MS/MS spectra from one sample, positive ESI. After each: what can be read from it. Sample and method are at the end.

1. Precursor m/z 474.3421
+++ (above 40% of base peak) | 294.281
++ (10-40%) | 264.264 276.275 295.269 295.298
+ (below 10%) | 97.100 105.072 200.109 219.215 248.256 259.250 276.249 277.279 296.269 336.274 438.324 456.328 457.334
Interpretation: Tentative composition C25H48NO7+. (p = 0.81). tR 316 s.
Fragment ions: 438.324 C25H44NO5+; 336.274 C17H38NO5+; 295.298 C20H39O+; 294.281 C19H36NO+; 200.109 C13H14NO+

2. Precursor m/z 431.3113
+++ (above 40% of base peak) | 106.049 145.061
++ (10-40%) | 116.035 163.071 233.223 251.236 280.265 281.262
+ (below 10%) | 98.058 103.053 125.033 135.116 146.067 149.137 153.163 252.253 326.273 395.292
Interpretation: Tentatively N-3-hydroxy-13-methyl-hexadecanoyl glycyl-serine, CC(C)CCCCCCCCCCCC(O)CC(=O)NCC(=O)NC(CO)C(=O)O or a related isomer (C22H42N2O6, [M+H]+). Class: Carboxylic acids and derivatives. (p = 0.62). tR 364 s.
Fragment ions: 395.292 C22H39N2O4+; 280.265 C18H34NO+; 251.236 C17H31O+; 233.223 C12H29N2O2+; 163.071 C5H11N2O4+; 153.163 C11H21+; 145.061 C5H9N2O3+; 135.116 C10H15+; 116.035 C4H6NO3+; 106.049 C3H8NO3+; 103.053 C8H7+
Chance of each structure for C22H42N2O6 [M+H]+: N-3-hydroxy-13-methyl-hexadecanoyl glycyl-serine, CC(C)CCCCCCCCCCCC(O)CC(=O)NCC(=O)NC(CO)C(=O)O, p=0.62; CCCCCCCCCCCCCCC(O)CC(=O)NCC(=O)NC(CO)C(=O)O (in silico), p=0.04; something else, p=0.34

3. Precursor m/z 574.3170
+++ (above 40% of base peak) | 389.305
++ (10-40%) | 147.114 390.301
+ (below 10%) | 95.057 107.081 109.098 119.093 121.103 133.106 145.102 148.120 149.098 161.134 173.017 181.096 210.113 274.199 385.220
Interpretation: Tentatively the lipid LPS 22:4 (C28H48NO9P, [M+H]+). (p = 0.60). tR 363 s.
Fragment ions: 390.301 C24H40NO3+; 389.305 C25H41O3+; 161.134 C12H17+; 145.102 C11H13+

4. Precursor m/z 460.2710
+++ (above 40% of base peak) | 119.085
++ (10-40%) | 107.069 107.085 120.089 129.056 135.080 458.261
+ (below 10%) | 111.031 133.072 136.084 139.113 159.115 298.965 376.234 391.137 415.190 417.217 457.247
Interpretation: Tentative composition C26H38NO6+. (p = 0.73). tR 324 s.
Fragment ions: 135.080 C9H11O+; 129.056 C6H9O3+; 119.085 C9H11+; 107.085 C8H11+; 107.069 C4H11O3+

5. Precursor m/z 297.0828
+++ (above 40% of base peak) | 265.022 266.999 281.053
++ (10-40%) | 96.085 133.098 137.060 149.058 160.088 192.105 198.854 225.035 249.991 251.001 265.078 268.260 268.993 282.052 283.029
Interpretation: Likely siloxane background ion. This scan alone may not settle the call. (p = 0.93). tR 344 s.

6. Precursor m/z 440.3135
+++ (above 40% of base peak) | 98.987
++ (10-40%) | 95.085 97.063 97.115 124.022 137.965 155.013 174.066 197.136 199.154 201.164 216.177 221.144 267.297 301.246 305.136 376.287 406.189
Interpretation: Tentative composition C21H47NO6P+. tR 366 s.

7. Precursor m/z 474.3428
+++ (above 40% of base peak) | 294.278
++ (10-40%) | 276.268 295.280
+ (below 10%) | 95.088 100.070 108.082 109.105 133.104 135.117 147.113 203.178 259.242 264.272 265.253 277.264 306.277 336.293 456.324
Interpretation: Tentative composition C25H48NO7+. (p = 0.89). tR 315 s.
Fragment ions: 294.278 C19H36NO+; 276.268 C19H34N+; 259.242 C19H31+; 135.117 C10H15+

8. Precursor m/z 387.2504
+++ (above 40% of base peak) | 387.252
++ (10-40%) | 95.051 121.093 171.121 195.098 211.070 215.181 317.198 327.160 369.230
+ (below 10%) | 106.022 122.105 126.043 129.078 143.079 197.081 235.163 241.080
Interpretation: Tentative composition C22H36NaO4+. tR 361 s.

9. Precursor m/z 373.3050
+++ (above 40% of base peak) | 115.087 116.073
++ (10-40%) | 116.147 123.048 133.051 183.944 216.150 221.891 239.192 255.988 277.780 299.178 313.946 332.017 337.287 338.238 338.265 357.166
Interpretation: Tentative composition C20H41N2O4+. Much of the strong signal is not assigned to this ion. tR 301 s.

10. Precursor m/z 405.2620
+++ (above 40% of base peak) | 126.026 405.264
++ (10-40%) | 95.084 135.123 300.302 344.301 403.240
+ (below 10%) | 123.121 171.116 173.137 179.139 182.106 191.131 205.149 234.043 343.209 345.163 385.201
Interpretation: Tentative composition C22H38NaO5+. Another ion of the same compound would help confirm this. tR 301 s.

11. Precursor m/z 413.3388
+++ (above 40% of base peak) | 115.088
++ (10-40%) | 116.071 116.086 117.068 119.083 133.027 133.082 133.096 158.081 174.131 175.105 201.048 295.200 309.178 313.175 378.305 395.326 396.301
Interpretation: Fragments with one fitting formula: 133.096 C5H13N2O2+, 116.071 C5H10NO2+. tR 328 s.

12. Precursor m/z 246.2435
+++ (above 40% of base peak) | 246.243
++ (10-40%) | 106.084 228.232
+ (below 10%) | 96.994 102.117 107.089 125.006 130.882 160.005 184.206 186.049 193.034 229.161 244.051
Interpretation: Likely formula C14H31NO2 ([M+H]+, ion C14H32NO2+). tR 256 s.

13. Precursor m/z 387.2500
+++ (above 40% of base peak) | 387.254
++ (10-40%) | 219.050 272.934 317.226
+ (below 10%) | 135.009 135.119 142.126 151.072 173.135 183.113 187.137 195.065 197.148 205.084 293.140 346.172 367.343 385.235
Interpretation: Tentative composition C22H36NaO4+. tR 360 s.

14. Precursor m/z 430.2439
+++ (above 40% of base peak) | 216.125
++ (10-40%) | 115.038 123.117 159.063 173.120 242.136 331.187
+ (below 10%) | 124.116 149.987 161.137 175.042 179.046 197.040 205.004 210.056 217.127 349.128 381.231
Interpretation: Ion formula C21H36NO8+; adduct and structure open. This scan alone may not settle the call. tR 196 s.

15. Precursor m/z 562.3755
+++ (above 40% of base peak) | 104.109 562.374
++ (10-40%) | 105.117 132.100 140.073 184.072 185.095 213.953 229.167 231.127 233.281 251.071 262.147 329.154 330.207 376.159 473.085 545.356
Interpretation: Tentative composition C32H52NO7+. This scan alone may not settle the call. tR 358 s.

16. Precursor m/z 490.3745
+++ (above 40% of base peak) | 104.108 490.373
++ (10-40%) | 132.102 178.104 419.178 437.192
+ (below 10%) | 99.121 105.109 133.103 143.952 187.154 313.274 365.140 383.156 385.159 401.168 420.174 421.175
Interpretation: Likely LDGCC 16:0, CCCCCCCCCCCCCCCC(=O)OCC(O)COC(OCC[N+](C)(C)C)C(=O)[O-] or a close isomer (C26H51NO7, [M+H]+). (p = 0.74). tR 367 s.
Fragment ions: 490.373 C26H52NO7+ (precursor); 313.274 C19H37O3+; 132.102 C6H14NO2+; 104.108 C5H14NO+
Chance of each structure: LDGCC 16:0, CCCCCCCCCCCCCCCC(=O)OCC(O)COC(OCC[N+](C)(C)C)C(=O)[O-] as [M+H]+, p=0.21; LDGCC 16:0, CCCCCCCCCCCCCCCC(=O)OCC(O)COC(OCC[N+](C)(C)C)C(=O)O as [M]+, p=0.04; something else, p=0.75

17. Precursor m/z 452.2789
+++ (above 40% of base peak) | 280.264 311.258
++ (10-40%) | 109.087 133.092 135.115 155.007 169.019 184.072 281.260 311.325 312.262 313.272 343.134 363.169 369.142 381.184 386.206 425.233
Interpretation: Tentative composition C21H43NO7P+. Class: Glycerophospholipids. (p = 0.74). tR 354 s.
Fragment ions: 386.206 C19H33NO5P+; 313.272 C19H37O3+; 311.258 C19H35O3+; 280.264 C18H34NO+

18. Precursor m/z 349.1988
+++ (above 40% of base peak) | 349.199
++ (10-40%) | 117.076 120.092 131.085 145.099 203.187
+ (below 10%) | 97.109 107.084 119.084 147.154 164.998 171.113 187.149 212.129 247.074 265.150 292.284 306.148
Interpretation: Tentative composition C18H30NaO5+. tR 337 s.

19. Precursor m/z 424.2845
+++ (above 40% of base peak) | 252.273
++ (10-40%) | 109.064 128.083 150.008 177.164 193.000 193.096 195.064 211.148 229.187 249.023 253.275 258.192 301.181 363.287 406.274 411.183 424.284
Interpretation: Tentative composition C20H43NO6P+. This scan alone may not settle the call. tR 352 s.

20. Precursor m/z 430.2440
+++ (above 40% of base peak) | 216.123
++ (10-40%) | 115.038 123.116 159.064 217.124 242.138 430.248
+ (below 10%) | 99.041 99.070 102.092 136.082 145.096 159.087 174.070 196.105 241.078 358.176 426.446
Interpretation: Likely COC(=O)CCC(=O)OCCN1C(C)(C)CC(OC(=O)CCC(=O)OC)CC1(C)C (C21H35NO8, [M+H]+). (p = 0.75). tR 196 s.
Fragment ions: 430.248 C21H36NO8+ (precursor); 242.138 C12H20NO4+; 216.123 C10H18NO4+; 123.116 C9H15+; 115.038 C5H7O3+ (*C(=O)CCC(=O)OC); 102.092 C5H12NO+
Chance of each structure for C21H35NO8 [M+H]+: COC(=O)CCC(=O)OCCN1C(C)(C)CC(OC(=O)CCC(=O)OC)CC1(C)C, p=0.75; something else, p=0.25

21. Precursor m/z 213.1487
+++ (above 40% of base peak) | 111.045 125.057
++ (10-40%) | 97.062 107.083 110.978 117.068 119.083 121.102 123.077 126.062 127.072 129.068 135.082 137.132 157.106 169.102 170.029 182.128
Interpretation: Likely formula C12H20O3 ([M+H]+, ion C12H21O3+). Much of the strong signal is not assigned to this ion. tR 329 s.

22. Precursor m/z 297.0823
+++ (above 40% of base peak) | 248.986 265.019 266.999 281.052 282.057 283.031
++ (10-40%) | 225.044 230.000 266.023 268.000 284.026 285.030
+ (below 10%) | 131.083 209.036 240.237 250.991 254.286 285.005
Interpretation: Likely siloxane background ion. This scan alone may not settle the call. (p = 0.93). tR 342 s.

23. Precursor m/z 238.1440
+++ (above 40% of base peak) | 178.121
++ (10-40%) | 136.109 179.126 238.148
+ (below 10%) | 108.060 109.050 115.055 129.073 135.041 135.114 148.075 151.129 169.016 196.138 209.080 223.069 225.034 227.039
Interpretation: Likely formula C13H19NO3 ([M+H]+, ion C13H20NO3+). This scan alone may not settle the call. (p = 0.83). tR 280 s.
Fragment ions: 178.121 C11H16NO+; 148.075 C9H10NO+; 115.055 C9H7+

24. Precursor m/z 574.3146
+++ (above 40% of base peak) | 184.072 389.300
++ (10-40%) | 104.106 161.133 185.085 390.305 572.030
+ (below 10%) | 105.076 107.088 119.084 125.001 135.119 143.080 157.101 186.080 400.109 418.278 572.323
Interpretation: Tentatively the lipid LPS 22:4 (C28H48NO9P, [M+H]+). (p = 0.67). tR 364 s.
Fragment ions: 184.072 C5H15NO4P+; 161.133 C12H17+; 157.101 C12H13+; 125.001 C2H6O4P+

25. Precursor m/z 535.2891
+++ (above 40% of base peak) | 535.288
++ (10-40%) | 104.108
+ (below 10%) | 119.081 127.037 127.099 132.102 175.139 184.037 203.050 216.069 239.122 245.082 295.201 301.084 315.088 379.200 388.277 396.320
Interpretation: Fragments with one fitting formula: 119.081 C4H11N2O2+, 104.108 C5H14NO+. tR 340 s.

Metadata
Organism: Oculina patagonica
Acquired on: maXis
Run details: treatment: uninfected control; method: C18 reversed phase, ESI positive, maXis Q-TOF; material: coral tissue; setting: 20 °C
Dataset: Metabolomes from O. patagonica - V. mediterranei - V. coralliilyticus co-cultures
